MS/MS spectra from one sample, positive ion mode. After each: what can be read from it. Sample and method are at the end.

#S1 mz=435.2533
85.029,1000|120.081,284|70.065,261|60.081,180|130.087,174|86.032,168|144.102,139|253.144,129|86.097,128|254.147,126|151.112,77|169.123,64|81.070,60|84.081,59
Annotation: Ranked ion formulas (unconfirmed): C20H39N2O6S+, score 0.13. Fragments with one fitting formula: 120.081 C8H10N+, 85.029 C4H5O2+, 70.065 C4H8N+. Often a marker: 120.081 (phenylalanine immonium), 85.029 (the acylcarnitine marker), 70.065 (proline immonium); isomers are possible. RT = 2.8 min

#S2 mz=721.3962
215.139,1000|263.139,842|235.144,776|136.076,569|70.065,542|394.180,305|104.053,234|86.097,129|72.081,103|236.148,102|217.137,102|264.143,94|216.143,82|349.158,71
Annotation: Fragments with one fitting formula: 136.076 C8H10NO+, 86.097 C5H12N+, 70.065 C4H8N+. Often a marker: 136.076 (tyrosine immonium), 70.065 (proline immonium); isomers are possible. RT = 3.2 min

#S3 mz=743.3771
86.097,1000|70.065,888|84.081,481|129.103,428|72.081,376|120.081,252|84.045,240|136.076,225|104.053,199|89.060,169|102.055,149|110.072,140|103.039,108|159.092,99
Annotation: Ranked ion formulas (unconfirmed): C41H55N6O3S2+, score 0.26. Fragments with one fitting formula: 86.097 C5H12N+, 84.081 C5H10N+, 70.065 C4H8N+. Often a marker: 86.097 (leucine or isoleucine immonium), 84.081 (lysine or pipecolate immonium), 70.065 (proline immonium); isomers are possible. RT = 3.2 min

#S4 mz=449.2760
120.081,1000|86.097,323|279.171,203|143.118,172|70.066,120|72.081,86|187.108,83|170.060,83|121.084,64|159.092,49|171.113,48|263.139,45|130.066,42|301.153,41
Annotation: Ion C23H37N4O5+, likely [M+H]+ of C23H36N4O5; structure open. This scan alone may not settle the call. RT = 3.2 min

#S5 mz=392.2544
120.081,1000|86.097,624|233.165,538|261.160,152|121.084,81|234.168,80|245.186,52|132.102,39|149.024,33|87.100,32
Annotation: Fragment formulas: 120.081 C8H10N+, 86.097 C5H12N+. [M+H]+ of C21H33N3O4; a weak lead is Leu-Ile-Phe, CCC(C)C(NC(=O)C(N)CC(C)C)C(=O)NC(Cc1ccccc1)C(=O)O or something close to it. Likely class: Polypeptides. RT = 3.1 min.
Chance of each structure for C21H33N3O4 [M+H]+: Leu-Leu-Phe, CC(C)CC(N)C(=O)NC(CC(C)C)C(=O)NC(Cc1ccccc1)C(=O)O 0.14; Ile-Leu-Phe, CCC(C)C(N)C(=O)NC(CC(C)C)C(=O)NC(Cc1ccccc1)C(=O)O 0.05; Ile-Ile-Phe, CCC(C)C(N)C(=O)NC(C(=O)NC(Cc1ccccc1)C(=O)O)C(C)CC 0.04; Leu-Ile-Phe, CCC(C)C(NC(=O)C(N)CC(C)C)C(=O)NC(Cc1ccccc1)C(=O)O 0.03; not listed 0.74

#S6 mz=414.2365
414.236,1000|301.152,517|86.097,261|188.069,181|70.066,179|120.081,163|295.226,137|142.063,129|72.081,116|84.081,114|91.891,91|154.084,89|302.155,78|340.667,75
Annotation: Fragment formulas: 301.152 C15H22N2NaO3+, 188.069 C9H11NNaO2+, 86.097 C5H12N+, 70.066 C4H8N+. [M+Na]+ of C21H33N3O4; a weak lead is Leu-Ile-Phe, CCC(C)C(NC(=O)C(N)CC(C)C)C(=O)NC(Cc1ccccc1)C(=O)O or something close to it. RT = 3.1 min.
Chance of each structure for C21H33N3O4 [M+Na]+: Leu-Leu-Phe, CC(C)CC(N)C(=O)NC(CC(C)C)C(=O)NC(Cc1ccccc1)C(=O)O 0.04; Ile-Leu-Phe, CCC(C)C(N)C(=O)NC(CC(C)C)C(=O)NC(Cc1ccccc1)C(=O)O 0.04; Leu-Ile-Phe, CCC(C)C(NC(=O)C(N)CC(C)C)C(=O)NC(Cc1ccccc1)C(=O)O 0.03; not listed 0.89

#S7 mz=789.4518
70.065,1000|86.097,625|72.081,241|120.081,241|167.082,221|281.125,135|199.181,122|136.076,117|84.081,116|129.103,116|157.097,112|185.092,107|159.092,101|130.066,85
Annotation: Fragments with one fitting formula: 86.097 C5H12N+, 72.081 C4H10N+, 70.065 C4H8N+. Often a marker: 86.097 (leucine or isoleucine immonium), 70.065 (proline immonium); isomers are possible. RT = 3.2 min

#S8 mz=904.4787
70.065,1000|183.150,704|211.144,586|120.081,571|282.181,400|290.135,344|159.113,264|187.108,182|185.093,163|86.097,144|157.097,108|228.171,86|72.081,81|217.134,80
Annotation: Fragments with one fitting formula: 159.113 C7H15N2O2+, 120.081 C8H10N+, 70.065 C4H8N+. Often a marker: 120.081 (phenylalanine immonium), 70.065 (proline immonium); isomers are possible. RT = 3.0 min

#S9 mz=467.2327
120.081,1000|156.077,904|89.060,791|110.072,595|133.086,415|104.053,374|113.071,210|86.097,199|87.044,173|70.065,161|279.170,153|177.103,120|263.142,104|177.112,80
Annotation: Ranked ion formulas (unconfirmed): C22H35N4O5S+, score 0.48. Fragments with one fitting formula: 156.077 C6H10N3O2+, 120.081 C8H10N+, 89.060 C4H9O2+. Often a marker: 120.081 (phenylalanine immonium), 89.060 (polyethylene glycol unit); isomers are possible. RT = 3.1 min

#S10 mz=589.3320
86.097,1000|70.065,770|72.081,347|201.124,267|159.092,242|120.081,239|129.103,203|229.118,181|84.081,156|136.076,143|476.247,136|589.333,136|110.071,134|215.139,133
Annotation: Fragments with one fitting formula: 86.097 C5H12N+, 72.081 C4H10N+, 70.065 C4H8N+. Often a marker: 86.097 (leucine or isoleucine immonium), 70.065 (proline immonium); isomers are possible. RT = 2.9 min

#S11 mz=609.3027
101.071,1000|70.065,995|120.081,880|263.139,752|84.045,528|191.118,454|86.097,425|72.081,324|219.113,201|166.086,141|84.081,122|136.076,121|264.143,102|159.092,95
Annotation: Ranked ion formulas (unconfirmed): C30H45N2O11+, score 0.46. Fragments with one fitting formula: 120.081 C8H10N+, 101.071 C4H9N2O+, 70.065 C4H8N+. Often a marker: 120.081 (phenylalanine immonium), 70.065 (proline immonium); isomers are possible. RT = 3.0 min

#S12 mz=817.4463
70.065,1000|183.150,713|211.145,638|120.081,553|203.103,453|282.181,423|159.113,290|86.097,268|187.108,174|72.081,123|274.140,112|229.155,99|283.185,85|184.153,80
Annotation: Fragments with one fitting formula: 159.113 C7H15N2O2+, 120.081 C8H10N+, 70.065 C4H8N+. Often a marker: 120.081 (phenylalanine immonium), 70.065 (proline immonium); isomers are possible. RT = 3.1 min

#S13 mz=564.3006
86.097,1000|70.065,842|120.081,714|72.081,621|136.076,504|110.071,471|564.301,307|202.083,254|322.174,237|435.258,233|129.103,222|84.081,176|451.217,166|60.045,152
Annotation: Ion C25H43N5NaO8+, likely [M+Na]+ of C25H43N5O8; structure open. This ion alone may not settle the call. RT = 2.9 min

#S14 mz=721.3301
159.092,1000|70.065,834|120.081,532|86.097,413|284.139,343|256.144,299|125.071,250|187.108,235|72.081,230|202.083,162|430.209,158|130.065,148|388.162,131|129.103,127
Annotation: Fragments: 159.092 C10H11N2+, 70.065 C4H8N+. Ion formula probably C35H45N8O9+. RT = 3.0 min

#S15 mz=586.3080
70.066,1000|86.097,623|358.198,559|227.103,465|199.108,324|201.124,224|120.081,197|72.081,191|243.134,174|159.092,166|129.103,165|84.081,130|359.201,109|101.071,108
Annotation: Assigned ions: 358.198 C16H28N3O6+, 227.103 C10H15N2O4+, 201.124 C9H17N2O3+, 199.108 C9H15N2O3+, 86.097 C5H12N+, 70.066 C4H8N+. Ion C26H44N5O10+, likely [M+H]+ of C26H43N5O10; structure open. RT = 2.9 min.
Chance of each structure for C26H43N5O10 [M+H]+: CCC(C)C(NC(=O)C(CCC(=O)O)NC(=O)C(N)C(C)C)C(=O)N1CCCC1C(=O)NC(CCC(=O)O)C(=O)O 0.16; CCC(C)C(NC(=O)C(N)CC(=O)O)C(=O)N1CCCC1C(=O)NC(CCC(=O)O)C(=O)NC(CC(C)C)C(=O)O (in silico) 0.05; CC(C)CC(NC(=O)C(CCC(=O)O)NC(=O)C1CCCN1C(=O)C(CCC(=O)O)NC(=O)C(N)C(C)C)C(=O)O (in silico) 0.03; not listed 0.76

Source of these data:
Organism: Homo sapiens
Acquired on: Q Exactive
Preparation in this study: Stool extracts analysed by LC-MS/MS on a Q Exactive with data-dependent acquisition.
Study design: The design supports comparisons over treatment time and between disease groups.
Clinical group: Crohn's disease
Time: week 1
Material: feces
Data set: Untargeted Metabolomics Samples UCSD
Keywords: untargeted metabolomics, LCMS
MassIVE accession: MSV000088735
